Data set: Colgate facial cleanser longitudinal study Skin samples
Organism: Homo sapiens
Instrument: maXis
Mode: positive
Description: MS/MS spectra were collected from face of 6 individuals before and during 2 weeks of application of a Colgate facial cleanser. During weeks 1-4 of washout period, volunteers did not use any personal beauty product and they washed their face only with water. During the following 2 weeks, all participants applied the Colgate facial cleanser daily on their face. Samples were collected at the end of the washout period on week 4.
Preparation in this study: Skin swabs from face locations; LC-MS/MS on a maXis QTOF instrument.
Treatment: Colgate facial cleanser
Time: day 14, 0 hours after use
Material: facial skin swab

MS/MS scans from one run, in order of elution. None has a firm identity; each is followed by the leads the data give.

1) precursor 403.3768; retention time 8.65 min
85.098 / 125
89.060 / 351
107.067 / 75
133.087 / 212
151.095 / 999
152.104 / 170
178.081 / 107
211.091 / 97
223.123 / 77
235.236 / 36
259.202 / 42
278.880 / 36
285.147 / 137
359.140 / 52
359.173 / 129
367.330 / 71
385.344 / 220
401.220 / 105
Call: [M+H]+ of C24H50O4; a weak lead is 2-[2-(2-octadecoxyethoxy)ethoxy]ethanol, CCCCCCCCCCCCCCCCCCOCCOCCOCCO or something close to it. A better scan would help confirm this. Estimated probability 0.64.
Possible structures for C24H50O4 [M+H]+ (probability): 2-[2-(2-octadecoxyethoxy)ethoxy]ethanol, CCCCCCCCCCCCCCCCCCOCCOCCOCCO: 0.64 | none of these: 0.36
Annotated peaks: 151.095: C6H15O4+

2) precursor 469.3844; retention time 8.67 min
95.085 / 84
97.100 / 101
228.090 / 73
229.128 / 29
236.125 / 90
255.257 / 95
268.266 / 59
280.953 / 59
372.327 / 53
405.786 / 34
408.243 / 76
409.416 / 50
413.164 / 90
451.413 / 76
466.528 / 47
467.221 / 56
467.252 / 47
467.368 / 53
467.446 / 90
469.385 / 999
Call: Best ion formula, uncertain: C26H54NaO5+. This ion alone may not settle the call.

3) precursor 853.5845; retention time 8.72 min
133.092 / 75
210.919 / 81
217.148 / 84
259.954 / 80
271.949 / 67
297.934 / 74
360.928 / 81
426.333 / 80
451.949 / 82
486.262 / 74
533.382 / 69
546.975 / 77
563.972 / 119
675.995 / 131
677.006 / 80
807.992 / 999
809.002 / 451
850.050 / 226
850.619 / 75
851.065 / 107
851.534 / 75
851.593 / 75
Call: Best ion formula, uncertain: C42H86NaO15+. This ion alone may not settle the call. Much of the strong signal is not assigned to this ion.

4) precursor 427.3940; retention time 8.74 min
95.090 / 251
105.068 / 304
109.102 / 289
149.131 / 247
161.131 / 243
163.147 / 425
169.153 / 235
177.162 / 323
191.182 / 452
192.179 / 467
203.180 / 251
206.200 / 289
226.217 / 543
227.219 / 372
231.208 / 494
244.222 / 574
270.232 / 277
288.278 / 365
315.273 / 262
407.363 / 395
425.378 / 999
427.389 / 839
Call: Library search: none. No formula scored well. By mass alone: 109.102 C8H13+.

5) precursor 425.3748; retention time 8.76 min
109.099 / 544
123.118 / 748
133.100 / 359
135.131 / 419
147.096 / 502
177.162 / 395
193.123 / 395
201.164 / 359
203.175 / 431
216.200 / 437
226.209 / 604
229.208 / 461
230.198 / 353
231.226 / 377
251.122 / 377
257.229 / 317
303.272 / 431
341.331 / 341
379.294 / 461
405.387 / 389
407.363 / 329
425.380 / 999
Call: Best ion formula, uncertain: C30H49O+. A better scan would help confirm this. Much of the strong signal is not assigned to this ion.

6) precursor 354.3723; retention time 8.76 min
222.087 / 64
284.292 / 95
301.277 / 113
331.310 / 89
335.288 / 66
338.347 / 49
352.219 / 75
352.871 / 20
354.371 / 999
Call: Best ion formula, uncertain: C23H48NO+. A better scan would help confirm this.

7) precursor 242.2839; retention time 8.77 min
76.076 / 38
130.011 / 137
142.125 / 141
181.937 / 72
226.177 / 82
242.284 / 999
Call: The ion is C16H36N+.

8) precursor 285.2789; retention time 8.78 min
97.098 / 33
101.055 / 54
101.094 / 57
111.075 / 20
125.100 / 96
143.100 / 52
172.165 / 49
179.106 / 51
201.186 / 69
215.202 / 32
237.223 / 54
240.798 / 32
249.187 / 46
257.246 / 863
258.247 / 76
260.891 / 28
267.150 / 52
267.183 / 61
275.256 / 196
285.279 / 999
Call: [M+H]+ of C18H36O2; a weak lead is ethyl hexadecanoate, CCCCCCCCCCCCCCCC(=O)OCC or something close to it. A better scan would help confirm this. Estimated probability 0.56.
Possible structures for C18H36O2 [M+H]+ (probability): ethyl hexadecanoate, CCCCCCCCCCCCCCCC(=O)OCC: 0.56 | none of these: 0.44
Annotated peaks: 257.246: C16H33O2+ loss of C2H4 | 285.279: C18H37O2+ precursor

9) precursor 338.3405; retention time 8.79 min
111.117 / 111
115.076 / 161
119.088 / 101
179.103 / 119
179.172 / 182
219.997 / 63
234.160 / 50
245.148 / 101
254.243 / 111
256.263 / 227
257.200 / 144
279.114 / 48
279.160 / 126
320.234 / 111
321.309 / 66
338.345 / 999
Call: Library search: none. No formula scored well. By mass alone: 115.076 C6H11O2+, 111.117 C8H15+.

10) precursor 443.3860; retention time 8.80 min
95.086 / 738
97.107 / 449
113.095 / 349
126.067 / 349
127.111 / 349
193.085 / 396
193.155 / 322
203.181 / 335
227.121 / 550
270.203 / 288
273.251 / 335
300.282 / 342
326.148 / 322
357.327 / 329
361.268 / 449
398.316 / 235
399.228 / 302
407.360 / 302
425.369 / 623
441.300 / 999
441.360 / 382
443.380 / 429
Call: The ion is C30H51O2+. A better scan would help confirm this.

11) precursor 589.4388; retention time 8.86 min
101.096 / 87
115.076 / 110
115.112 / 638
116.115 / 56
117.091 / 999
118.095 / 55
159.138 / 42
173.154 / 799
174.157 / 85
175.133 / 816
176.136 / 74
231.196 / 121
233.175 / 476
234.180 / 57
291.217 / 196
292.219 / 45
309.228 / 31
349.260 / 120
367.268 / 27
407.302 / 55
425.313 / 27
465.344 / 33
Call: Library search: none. Formula candidates: C31H61N2O8+ 0.11.

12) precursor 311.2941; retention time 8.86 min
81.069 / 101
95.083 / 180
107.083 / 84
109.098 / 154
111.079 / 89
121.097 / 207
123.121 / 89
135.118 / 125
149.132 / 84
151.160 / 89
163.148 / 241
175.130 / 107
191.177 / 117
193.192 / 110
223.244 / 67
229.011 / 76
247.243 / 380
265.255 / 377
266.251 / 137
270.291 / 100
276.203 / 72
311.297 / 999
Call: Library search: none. No formula scored well. By mass alone: 81.069 C6H9+.

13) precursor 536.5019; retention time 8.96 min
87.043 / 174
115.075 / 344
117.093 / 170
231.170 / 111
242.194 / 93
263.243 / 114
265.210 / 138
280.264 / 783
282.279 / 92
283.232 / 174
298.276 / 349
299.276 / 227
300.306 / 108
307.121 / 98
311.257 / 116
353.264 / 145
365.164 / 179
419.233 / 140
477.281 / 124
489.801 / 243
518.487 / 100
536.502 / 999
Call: Best ion formula, uncertain: C34H66NO3+.

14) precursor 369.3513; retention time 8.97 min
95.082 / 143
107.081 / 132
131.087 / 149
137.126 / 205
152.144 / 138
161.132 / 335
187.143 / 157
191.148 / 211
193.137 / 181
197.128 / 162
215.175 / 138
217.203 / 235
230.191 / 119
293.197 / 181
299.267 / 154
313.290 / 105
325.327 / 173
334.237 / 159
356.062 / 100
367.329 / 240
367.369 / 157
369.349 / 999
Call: Best ion formula, uncertain: C27H45+. A better scan would help confirm this. Much of the strong signal is not assigned to this ion.

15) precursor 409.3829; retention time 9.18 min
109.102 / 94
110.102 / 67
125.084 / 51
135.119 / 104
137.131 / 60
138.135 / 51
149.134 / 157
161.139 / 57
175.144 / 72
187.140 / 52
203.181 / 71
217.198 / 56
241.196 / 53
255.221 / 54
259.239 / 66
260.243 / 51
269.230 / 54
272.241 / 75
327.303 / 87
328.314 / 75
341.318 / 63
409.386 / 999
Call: The ion is C30H49+. A better scan would help confirm this.

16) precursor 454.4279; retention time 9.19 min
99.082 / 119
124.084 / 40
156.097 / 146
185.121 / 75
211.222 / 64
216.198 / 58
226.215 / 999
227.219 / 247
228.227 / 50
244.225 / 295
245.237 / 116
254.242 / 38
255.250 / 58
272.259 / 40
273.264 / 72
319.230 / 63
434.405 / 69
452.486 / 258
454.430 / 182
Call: Best ion formula, uncertain: C28H56NO3+. A better scan would help confirm this. Estimated probability 0.80.
Annotated peaks: 226.215: C14H28NO+ | 244.225: C14H30NO2+ | 272.259: C16H34NO2+ | 454.430: C28H56NO3+ precursor

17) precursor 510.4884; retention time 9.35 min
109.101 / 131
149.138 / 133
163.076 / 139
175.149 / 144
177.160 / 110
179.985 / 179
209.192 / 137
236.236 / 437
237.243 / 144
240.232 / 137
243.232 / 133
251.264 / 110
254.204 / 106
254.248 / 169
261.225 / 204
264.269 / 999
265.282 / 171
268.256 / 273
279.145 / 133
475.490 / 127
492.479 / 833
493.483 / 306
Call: Likely formula C32H63NO3 ([M+H]+, ion C32H64NO3+). Estimated probability 0.79.
Annotated peaks: 109.101: C8H13+ | 175.149: C13H19+ | 236.236: C16H30N+ | 240.232: C15H30NO+ | 243.232: C15H31O2+ | 254.248: C16H32NO+ | 264.269: C18H34N+ | 492.479: C32H62NO2+ loss of H2O

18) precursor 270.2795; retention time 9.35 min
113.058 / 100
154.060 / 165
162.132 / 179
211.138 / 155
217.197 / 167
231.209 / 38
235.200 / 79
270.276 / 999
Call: Best ion formula, uncertain: C17H36NO+. A better scan would help confirm this.

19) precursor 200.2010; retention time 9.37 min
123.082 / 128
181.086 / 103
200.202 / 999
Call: The ion is C12H26NO+. A better scan would help confirm this.

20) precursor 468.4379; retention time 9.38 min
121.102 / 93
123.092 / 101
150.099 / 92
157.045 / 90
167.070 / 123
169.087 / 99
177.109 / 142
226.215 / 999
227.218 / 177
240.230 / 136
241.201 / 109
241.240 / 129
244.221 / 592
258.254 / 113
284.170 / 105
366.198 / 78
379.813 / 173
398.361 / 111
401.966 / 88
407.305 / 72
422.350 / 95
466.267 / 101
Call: Best ion formula, uncertain: C29H58NO3+. A better scan would help confirm this.

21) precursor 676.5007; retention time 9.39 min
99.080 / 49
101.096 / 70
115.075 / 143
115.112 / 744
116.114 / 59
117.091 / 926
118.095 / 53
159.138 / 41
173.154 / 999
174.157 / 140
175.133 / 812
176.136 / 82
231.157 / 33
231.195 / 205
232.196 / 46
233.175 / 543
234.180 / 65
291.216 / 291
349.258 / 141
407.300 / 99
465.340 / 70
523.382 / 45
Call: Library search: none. Formula candidates: C36H70NO10+ 0.13.

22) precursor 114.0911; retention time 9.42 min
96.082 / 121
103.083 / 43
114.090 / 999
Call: Best ion formula, uncertain: C6H12NO+. Possibly formed in the source. Estimated probability 0.70.
Annotated peaks: 96.082: C6H10N+ loss of H2O | 114.090: C6H12NO+ precursor
